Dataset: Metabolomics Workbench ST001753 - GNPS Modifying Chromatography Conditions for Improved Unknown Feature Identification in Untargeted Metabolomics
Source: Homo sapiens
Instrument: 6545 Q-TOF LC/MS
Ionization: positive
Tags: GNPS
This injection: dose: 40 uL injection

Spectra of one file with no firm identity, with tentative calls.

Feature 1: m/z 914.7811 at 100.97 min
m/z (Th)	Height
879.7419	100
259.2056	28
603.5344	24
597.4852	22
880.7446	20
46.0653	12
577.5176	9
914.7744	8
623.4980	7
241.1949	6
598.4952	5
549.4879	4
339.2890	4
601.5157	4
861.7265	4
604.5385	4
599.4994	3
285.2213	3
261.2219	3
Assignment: Precursor loses H2O + NH3 to 879.7419. Tentative composition C57H104NO7+.

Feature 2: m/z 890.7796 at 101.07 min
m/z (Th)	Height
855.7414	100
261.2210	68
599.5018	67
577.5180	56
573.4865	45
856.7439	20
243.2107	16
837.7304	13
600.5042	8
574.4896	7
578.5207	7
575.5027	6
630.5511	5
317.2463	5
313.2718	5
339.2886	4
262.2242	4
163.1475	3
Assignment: Precursor loses H2O + NH3 to 855.7414. C55H104NO7+; most likely C55H100O7 as [M+NH4]+. No structure assigned. Class: Glycerolipids.

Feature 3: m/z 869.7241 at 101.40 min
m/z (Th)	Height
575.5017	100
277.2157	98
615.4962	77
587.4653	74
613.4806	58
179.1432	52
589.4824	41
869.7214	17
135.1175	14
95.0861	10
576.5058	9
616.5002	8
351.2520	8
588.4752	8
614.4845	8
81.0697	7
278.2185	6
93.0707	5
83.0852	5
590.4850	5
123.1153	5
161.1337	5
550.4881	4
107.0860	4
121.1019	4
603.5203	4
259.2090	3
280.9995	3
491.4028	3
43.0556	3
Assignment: Tentative composition C55H97O7+.

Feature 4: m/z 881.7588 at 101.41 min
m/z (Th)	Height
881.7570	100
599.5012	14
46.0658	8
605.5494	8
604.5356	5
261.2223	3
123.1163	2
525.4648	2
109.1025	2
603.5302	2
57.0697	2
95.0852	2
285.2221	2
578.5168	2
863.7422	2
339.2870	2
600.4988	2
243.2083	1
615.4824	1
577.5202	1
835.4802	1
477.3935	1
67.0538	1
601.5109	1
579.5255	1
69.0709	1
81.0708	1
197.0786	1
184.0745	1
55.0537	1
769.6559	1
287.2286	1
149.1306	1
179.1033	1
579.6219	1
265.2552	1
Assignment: C57H101O6+; most likely C57H100O6 as [M+H]+. No structure assigned. Class: Glycerolipids.

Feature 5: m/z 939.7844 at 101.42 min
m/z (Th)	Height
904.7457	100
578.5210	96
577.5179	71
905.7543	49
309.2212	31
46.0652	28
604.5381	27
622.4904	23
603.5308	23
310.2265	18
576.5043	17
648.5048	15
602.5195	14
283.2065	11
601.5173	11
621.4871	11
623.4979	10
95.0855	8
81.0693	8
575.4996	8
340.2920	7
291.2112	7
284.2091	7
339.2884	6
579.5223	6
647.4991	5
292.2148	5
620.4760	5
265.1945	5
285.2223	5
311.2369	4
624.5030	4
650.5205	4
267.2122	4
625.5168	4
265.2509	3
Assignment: Precursor loses H2O + NH3 to 904.7457. Fragments with one fitting formula: 95.0855 C7H11+, 81.0693 C6H9+, 46.0652 C2H8N+. No confident formula. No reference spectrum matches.

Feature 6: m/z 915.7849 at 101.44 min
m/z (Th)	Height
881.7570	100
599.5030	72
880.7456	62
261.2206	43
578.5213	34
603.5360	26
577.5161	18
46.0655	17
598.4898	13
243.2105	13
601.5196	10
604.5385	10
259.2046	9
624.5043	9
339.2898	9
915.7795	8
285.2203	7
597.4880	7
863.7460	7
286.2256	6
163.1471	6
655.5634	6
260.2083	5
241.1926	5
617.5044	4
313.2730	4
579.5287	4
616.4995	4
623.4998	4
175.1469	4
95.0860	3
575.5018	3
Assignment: Precursor loses H2O + NH3 to 880.7456. Fragments with one fitting formula: 46.0655 C2H8N+. No confident formula. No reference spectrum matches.

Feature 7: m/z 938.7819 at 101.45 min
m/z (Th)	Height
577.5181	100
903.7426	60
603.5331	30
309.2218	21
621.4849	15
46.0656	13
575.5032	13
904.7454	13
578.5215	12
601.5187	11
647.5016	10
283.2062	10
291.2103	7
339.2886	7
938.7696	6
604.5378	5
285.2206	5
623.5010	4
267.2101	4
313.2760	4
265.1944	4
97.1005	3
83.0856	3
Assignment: Precursor loses H2O + NH3 to 903.7426. Fragments with one fitting formula: 46.0656 C2H8N+. No confident formula. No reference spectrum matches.

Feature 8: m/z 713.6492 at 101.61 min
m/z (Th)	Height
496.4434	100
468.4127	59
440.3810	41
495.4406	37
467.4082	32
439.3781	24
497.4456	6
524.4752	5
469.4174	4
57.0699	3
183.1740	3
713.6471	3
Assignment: Composition C43H86NO6+; not identified further. The selected precursor is its M+1 isotope peak.

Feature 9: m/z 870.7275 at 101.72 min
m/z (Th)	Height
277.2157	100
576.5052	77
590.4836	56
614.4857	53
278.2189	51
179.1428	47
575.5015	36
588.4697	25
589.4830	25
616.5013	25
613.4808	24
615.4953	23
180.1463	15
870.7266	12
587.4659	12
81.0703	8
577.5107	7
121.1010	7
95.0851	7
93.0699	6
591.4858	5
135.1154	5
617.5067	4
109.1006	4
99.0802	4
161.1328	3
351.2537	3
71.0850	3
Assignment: Fragments with one fitting formula: 121.1010 C9H13+, 95.0851 C7H11+, 93.0699 C7H9+, 81.0703 C6H9+. No confident formula. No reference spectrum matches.

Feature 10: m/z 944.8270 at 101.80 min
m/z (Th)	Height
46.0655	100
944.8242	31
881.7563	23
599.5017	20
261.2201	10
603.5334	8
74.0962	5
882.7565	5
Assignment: Fragments with one fitting formula: 74.0962 C4H12N+, 46.0655 C2H8N+. No confident formula. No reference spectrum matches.

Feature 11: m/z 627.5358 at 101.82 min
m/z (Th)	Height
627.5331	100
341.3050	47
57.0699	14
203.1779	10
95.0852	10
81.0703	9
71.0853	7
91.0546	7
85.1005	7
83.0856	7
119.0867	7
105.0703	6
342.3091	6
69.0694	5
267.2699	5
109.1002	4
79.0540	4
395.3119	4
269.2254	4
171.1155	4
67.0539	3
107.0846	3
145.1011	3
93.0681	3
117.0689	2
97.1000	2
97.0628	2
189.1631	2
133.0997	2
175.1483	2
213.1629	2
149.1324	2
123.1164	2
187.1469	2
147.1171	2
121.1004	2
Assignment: Tentative composition C41H71O4+.

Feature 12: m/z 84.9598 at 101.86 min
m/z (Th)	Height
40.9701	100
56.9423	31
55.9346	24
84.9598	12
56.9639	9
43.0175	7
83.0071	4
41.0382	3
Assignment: Reads as inorganic or metal-containing ion.

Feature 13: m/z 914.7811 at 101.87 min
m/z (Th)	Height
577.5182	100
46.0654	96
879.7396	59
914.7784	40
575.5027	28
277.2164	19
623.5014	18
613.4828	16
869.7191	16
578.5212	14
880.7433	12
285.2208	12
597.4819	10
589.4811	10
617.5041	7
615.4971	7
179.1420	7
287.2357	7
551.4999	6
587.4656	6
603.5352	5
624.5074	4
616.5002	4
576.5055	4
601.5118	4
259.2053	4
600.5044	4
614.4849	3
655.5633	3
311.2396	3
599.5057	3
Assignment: Precursor loses H2O + NH3 to 879.7396, C2H7N to 869.7191. Tentative composition C57H104NO7+.

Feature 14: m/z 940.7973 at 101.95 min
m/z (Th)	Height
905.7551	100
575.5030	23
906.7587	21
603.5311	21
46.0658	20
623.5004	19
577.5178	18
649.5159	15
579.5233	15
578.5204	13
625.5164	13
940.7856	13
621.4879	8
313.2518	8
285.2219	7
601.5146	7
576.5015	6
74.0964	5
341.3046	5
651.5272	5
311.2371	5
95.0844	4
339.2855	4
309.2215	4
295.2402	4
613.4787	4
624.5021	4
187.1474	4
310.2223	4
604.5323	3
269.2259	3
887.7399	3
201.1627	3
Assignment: Precursor loses H2O + NH3 to 905.7551. Tentative composition C59H106NO7+. The call may need more than this one scan.

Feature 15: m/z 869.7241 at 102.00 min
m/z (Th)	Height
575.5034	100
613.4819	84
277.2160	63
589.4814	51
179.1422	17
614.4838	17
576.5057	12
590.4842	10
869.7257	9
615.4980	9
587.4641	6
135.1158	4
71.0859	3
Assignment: Tentative composition C55H97O7+.

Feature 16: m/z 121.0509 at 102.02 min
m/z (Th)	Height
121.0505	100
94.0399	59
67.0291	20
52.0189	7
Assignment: Precursor loses HCN to 94.0399. Likely Purine, c1ncc2nc[nH]c2n1 (C5H4N4, [M+H]+).
Chance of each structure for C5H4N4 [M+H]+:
  0.86 Purine, c1ncc2nc[nH]c2n1
  0.14 not listed
